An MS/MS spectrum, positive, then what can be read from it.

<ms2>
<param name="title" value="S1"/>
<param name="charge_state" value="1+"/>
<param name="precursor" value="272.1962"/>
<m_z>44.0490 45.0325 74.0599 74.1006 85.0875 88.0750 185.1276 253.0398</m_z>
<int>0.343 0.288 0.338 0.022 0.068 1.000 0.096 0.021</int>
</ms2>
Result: Ion formula probably C13H26N3O3+. A better scan would help confirm this. Estimated probability 0.67. Retention time: 16.9 min.

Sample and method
Species: Aspergillus section Flavi
Acquired on: Agilent Quadrupole Time-of-Flight LC/MS
Material: agar culture plugs
Time: 7 days
Medium: Czapek yeast agar (CYA)
Extract: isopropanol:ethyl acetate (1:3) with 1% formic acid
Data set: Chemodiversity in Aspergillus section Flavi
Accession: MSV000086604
